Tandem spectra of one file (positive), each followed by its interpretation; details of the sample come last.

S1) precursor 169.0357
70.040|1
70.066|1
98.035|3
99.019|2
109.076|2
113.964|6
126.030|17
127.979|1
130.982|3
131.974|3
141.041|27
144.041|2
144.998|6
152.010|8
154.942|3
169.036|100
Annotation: Tentatively Uric acid, O=c1[nH]c(=O)c2[nH]c(O)nc2[nH]1 (C5H4N4O3, [M+H]+). Likely class: Imidazopyrimidines. Estimated probability 0.60. tR 20 s.
Ranked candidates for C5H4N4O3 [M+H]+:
- Uric acid, O=c1[nH]c(=O)c2[nH]c(O)nc2[nH]1, p=60%
- 2,4-dihydro-1H-pyrazolo[4,3-d]pyrimidine-3,5,7-trione, O=c1[nH]c(=O)c2[nH][nH]c(=O)c2[nH]1, p=13%
- none of these, p=27%
Peaks:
- 98.035 = C3H4N3O+
- 99.019 = C3H3N2O2+
- 126.030 = C4H4N3O2+
- 141.041 = C4H5N4O2+
- 169.036 = C5H5N4O3+ (precursor)

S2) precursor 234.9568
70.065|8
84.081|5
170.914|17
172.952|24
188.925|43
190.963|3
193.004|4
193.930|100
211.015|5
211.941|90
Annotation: Likely inorganic or metal-containing ion. Estimated probability 0.80. tR 23 s.

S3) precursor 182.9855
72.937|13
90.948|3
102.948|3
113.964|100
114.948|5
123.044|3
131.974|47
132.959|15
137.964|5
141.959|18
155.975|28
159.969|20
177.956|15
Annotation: Likely inorganic or metal-containing ion. Estimated probability 0.80. tR 94 s.

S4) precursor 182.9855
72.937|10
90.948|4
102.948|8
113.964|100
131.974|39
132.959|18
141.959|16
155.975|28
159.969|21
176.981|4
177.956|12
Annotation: Likely inorganic or metal-containing ion. Estimated probability 0.80. tR 64 s.

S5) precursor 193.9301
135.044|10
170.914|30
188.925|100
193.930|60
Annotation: Likely inorganic or metal-containing ion. Estimated probability 0.80. tR 18 s.

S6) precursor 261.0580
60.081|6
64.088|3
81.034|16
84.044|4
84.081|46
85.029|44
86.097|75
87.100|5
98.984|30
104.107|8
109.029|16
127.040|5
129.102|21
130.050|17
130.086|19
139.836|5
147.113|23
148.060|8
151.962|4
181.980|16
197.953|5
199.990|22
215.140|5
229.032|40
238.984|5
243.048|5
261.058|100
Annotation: Precursor loses CH4O to 229.032. Fragments with one fitting formula: 130.050 C5H8NO3+, 109.029 C6H5O2+, 85.029 C4H5O2+, 84.044 C4H6NO+, 81.034 C5H5O+, 60.081 C3H10N+. tR 21 s.

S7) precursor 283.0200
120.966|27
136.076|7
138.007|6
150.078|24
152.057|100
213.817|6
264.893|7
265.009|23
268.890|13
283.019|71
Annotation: Likely formula C6H13O9P ([M+Na]+, ion C6H13NaO9P+). Some main peaks are unassigned, so the spectrum may be mixed. tR 20 s.

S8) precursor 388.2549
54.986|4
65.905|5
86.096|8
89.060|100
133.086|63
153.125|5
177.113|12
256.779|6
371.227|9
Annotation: [M+NH4]+ of C16H34O9, probably Octaethylene glycol, OCCOCCOCCOCCOCCOCCOCCOCCO. Estimated probability 0.89. tR 147 s.
Ranked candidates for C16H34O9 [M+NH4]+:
- Octaethylene glycol, OCCOCCOCCOCCOCCOCCOCCOCCO, p=89%
- none of these, p=11%
Peaks:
- 89.060 = C4H9O2+ (*CCOCCO)
- 133.086 = C6H13O3+ (*CCOCCOCCO)
- 177.113 = C8H17O4+ (*CCOCCOCCOCCO)
- 371.227 = C16H35O9+

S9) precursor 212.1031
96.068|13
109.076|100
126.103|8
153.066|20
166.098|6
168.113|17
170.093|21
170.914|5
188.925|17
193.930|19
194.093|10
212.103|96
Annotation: Tentatively N-Acetyl-3-methylhistidine, CC(=O)NC(Cc1cncn1C)C(=O)O (C9H13N3O3, [M+H]+). Estimated probability 0.69. tR 14 s.
Ranked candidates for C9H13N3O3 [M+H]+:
- N-Acetyl-3-methylhistidine, CC(=O)NC(Cc1cncn1C)C(=O)O, p=69%
- N-Acetyl-1-methyl-histidine, CC(=O)NC(Cc1cn(C)cn1)C(=O)O, p=7%
- none of these, p=24%
Peaks:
- 109.076 = C6H9N2+
- 126.103 = C6H12N3+
- 153.066 = C7H9N2O2+
- 166.098 = C8H12N3O+
- 168.113 = C8H14N3O+
- 170.093 = C7H12N3O2+
- 194.093 = C9H12N3O2+
- 212.103 = C9H14N3O3+ (precursor)

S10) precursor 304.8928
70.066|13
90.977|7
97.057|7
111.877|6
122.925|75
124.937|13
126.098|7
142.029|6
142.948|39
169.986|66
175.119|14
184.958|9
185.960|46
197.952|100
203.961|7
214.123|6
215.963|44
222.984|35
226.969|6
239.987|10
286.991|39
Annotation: Likely inorganic or metal-containing ion. Estimated probability 0.80. tR 14 s.

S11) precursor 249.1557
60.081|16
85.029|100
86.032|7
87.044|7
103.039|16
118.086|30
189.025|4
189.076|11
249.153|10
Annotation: Candidate ion formulas, none certain: C9H21N4O4+ (score 0.33, explains 74%). Fragments with one fitting formula: 118.086 C5H12NO2+, 87.044 C4H7O2+, 85.029 C4H5O2+, 60.081 C3H10N+. tR 17 s.

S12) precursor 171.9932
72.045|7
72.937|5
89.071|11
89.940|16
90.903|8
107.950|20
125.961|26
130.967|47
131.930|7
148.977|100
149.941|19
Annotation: Likely inorganic or metal-containing ion. Estimated probability 0.80. tR 4 s.

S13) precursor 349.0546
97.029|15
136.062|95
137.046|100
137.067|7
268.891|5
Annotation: Tentatively Inosine-5'-monophosphate, O=c1nc[nH]c2c1ncn2C1OC(COP(=O)(O)O)C(O)C1O (C10H13N4O8P, [M+H]+). Likely class: Purine nucleotides. Estimated probability 0.67. tR 19 s.
Ranked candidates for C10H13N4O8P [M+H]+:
- Inosine-5'-monophosphate, O=c1nc[nH]c2c1ncn2C1OC(COP(=O)(O)O)C(O)C1O, p=67%
- none of these, p=33%
Peaks:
- 97.029 = C5H5O2+
- 137.046 = C5H5N4O+

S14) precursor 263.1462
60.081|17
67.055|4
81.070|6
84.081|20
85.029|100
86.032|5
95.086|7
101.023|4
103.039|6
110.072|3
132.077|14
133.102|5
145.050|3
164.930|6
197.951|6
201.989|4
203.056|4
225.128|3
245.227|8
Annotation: The ion is C8H19N6O4+. A better scan would help confirm this. Estimated probability 0.96. tR 19 s.
Ranked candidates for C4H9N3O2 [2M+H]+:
- Creatine, CN(CC(=O)O)C(=N)N, p=30%
- none of these, p=70%
Peaks:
- 60.081 = C3H10N+
- 84.081 = C5H10N+
- 85.029 = C4H5O2+
- 101.023 = C4H5O3+
- 103.039 = C4H7O3+
- 132.077 = C4H10N3O2+

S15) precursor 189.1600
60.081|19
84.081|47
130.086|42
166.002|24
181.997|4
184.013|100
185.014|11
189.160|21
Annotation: The ion is C9H21N2O2+. Some main peaks are unassigned, so the spectrum may be mixed. tR 13 s.

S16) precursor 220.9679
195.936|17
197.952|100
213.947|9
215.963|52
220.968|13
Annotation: Likely inorganic or metal-containing ion. Estimated probability 0.80. tR 18 s.

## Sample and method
Source: Mus musculus
Mass spectrometer: Q Exactive
Preparation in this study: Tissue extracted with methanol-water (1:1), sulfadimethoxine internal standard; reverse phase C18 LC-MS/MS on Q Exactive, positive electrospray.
This injection: extract: methanol-water (1:1); method: reverse phase C18, positive ESI, Q Exactive; material: esophagus
Data set: ABX 3D Mouse Plates 1-16
